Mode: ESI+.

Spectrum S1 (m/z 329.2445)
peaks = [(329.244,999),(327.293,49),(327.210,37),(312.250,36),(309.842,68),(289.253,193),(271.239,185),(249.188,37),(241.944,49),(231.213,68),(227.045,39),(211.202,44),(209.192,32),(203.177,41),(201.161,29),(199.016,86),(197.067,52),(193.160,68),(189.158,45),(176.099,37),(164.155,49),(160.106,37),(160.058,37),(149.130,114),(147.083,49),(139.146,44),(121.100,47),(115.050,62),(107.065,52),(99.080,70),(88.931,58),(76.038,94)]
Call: Tentative composition C20H34NaO2+. A better scan would help confirm this. tR 360 s.

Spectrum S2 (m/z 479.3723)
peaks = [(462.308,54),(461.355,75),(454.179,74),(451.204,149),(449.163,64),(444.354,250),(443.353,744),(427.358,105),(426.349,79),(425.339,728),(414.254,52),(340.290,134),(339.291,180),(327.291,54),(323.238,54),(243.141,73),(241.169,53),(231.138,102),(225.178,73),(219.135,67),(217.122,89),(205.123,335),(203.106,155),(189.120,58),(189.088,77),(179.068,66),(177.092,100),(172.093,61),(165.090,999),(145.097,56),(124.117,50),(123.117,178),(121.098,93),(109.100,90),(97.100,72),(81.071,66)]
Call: Ion formula C29H51O5+; adduct and structure open. A better scan would help confirm this. tR 361 s.
Peak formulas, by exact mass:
- m/z 97.100 C7H13+
- m/z 109.100 C8H13+
- m/z 123.117 C9H15+
- m/z 165.090 C10H13O2+
- m/z 203.106 C13H15O2+
- m/z 231.138 C15H19O2+
- m/z 425.339 C29H45O2+

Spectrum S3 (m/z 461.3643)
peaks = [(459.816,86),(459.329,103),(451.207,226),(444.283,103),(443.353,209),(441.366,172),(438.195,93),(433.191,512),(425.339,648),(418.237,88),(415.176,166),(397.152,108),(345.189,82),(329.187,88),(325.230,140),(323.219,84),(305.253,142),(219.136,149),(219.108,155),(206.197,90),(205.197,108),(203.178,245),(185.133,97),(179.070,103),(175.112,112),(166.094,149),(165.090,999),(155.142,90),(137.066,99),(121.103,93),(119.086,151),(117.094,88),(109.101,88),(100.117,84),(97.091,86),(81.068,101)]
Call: Ion formula C29H49O4+; adduct and structure open. A better scan would help confirm this. tR 362 s.

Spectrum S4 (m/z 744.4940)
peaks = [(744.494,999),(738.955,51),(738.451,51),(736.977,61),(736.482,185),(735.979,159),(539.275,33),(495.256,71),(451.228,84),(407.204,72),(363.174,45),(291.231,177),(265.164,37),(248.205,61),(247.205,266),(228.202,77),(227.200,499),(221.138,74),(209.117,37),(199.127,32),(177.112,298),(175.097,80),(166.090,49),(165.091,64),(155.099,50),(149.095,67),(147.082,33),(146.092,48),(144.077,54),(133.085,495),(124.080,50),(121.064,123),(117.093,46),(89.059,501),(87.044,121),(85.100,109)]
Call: By mass alone: 165.091 C10H13O2+, 133.085 C6H13O3+, 121.064 C8H9O+, 89.059 C4H9O2+, 87.044 C4H7O2+, 85.100 C6H13+. No formula scored well. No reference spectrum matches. tR 371 s.

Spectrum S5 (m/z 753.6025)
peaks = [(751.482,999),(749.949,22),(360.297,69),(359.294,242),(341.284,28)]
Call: Ion formula C48H81O6+; adduct and structure open. A better scan would help confirm this. Much of the strong signal is not assigned to this ion. tR 375 s.

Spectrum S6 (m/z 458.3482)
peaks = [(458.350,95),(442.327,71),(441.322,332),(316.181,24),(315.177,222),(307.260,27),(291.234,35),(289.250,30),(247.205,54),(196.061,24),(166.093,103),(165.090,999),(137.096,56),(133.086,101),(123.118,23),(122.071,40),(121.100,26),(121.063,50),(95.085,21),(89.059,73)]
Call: Tentative composition C25H48NO6+. tR 385 s.
Peak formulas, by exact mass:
- m/z 165.090 C10H13O2+
- m/z 247.205 C17H27O+
- m/z 315.177 C16H27O6+
- m/z 458.350 C25H48NO6+ precursor
Structure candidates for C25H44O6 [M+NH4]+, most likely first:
- CCCCCCCCCc1ccc(OCCOCCOCCOCCOCCO)cc1, p=38%
- not listed, p=62%

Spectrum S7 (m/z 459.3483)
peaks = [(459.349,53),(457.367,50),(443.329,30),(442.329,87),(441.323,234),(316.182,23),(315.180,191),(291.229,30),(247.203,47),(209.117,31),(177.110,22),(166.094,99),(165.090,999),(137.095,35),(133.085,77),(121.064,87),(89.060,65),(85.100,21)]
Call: C29H47O4+; most likely C29H46O4 as [M+H]+. No structure assigned. tR 386 s.
Peak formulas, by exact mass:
- m/z 121.064 C8H9O+
- m/z 165.090 C10H13O2+
- m/z 459.349 C29H47O4+ precursor

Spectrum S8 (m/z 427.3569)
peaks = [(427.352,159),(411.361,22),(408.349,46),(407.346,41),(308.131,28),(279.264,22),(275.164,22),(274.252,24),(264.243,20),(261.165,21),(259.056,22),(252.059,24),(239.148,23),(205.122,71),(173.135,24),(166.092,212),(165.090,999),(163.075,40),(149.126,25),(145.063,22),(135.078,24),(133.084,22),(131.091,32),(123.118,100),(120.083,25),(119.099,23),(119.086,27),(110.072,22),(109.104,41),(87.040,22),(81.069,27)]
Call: Ion formula C29H47O2+; adduct and structure open. A better scan would help confirm this. tR 395 s.
Peak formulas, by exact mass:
- m/z 163.075 C10H11O2+
- m/z 165.090 C10H13O2+
- m/z 205.122 C13H17O2+
- m/z 427.352 C29H47O2+ precursor
Structure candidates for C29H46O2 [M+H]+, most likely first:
- CC(C)=CCCC(C)=CCCC(C)CCCC1(C)CCc2c(C)c(O)c(C)c(C)c2O1, p=42%
- CC(C)=CCCC(C)=CCCC(C)=CCCC(C)CCc1c(C)c(O)c(C)c(C)c1O, p=6%
- not listed, p=52%

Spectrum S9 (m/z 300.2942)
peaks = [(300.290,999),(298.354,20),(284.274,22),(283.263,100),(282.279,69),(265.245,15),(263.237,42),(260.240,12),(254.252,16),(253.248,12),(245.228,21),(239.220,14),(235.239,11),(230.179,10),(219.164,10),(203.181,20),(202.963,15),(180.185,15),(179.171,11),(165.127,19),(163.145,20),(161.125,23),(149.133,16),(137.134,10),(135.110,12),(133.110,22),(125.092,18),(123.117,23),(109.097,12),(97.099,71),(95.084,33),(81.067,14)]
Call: Losses from the precursor: C2H6O to 254.252. No formula scored well. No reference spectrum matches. tR 403 s.

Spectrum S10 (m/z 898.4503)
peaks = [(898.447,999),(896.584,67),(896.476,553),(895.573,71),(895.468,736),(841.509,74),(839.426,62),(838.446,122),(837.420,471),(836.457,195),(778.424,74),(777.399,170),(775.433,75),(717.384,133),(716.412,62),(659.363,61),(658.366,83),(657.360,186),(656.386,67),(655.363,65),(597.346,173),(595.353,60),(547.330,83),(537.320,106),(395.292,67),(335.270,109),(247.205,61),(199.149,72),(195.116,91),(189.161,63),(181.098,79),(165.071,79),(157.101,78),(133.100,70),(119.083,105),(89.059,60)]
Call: Tentative composition C43H70NaO18+. The selected precursor is its M+1 isotope peak. tR 404 s.

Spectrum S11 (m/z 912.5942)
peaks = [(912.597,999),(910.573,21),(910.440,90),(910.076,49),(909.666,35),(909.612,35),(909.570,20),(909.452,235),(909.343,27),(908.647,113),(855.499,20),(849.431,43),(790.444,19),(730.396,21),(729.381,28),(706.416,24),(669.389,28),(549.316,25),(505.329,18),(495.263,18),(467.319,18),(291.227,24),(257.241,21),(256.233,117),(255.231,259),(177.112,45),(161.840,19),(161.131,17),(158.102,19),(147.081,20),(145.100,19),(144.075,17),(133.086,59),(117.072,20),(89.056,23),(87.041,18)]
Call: By mass alone: 144.075 C5H10N3O2+. No formula scored well. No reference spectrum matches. tR 406 s.

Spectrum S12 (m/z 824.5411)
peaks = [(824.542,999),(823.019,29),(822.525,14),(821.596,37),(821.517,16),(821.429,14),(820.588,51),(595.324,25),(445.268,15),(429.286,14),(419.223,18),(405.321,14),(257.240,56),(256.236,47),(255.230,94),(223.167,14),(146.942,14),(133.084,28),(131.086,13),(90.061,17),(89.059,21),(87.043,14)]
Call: By mass alone: 89.059 C4H9O2+, 87.043 C4H7O2+. No formula scored well. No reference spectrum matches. tR 411 s.

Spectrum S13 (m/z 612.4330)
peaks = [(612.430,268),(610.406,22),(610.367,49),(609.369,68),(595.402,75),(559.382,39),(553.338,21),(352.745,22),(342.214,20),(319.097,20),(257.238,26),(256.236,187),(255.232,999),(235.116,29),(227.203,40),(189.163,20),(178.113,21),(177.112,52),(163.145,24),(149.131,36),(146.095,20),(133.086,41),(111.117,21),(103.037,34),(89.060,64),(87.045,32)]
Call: Tentative composition C30H62NO11+. This ion alone may not settle the call. tR 413 s.

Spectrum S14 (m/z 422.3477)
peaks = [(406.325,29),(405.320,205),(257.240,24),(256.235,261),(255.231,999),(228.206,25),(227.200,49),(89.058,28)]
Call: Ion formula C22H48NO6+; adduct and structure open. Much of the strong signal is not assigned to this ion. tR 419 s.

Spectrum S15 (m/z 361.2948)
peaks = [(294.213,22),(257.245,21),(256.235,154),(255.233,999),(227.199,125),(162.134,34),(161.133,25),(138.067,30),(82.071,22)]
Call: Tentative composition C20H41O5+. A better scan would help confirm this. tR 420 s.

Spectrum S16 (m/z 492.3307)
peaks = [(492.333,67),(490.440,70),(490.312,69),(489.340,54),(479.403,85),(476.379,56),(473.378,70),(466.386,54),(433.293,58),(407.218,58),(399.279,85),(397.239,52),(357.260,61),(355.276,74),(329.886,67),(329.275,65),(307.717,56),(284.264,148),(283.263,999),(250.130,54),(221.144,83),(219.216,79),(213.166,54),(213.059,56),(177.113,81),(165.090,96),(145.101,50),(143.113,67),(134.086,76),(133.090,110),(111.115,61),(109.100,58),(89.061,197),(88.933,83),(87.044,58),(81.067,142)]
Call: Tentative composition C28H46NO6+. tR 441 s.
Peak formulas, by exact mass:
- m/z 87.044 C4H7O2+
- m/z 145.101 C11H13+
- m/z 165.090 C10H13O2+
- m/z 283.263 C18H35O2+
- m/z 357.260 C20H37O5+
- m/z 433.293 C26H41O5+
- m/z 492.333 C28H46NO6+ precursor

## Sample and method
Species: Homo sapiens
Mass spectrometer: maXis impact HD
Run details: method: reverse-phase C18 LC-MS, maXis Impact HD qTOF; extract: 90% ethanol-water; material: stool (fecal swab)
Dataset: American Gut Phase 1 - Metabolomics
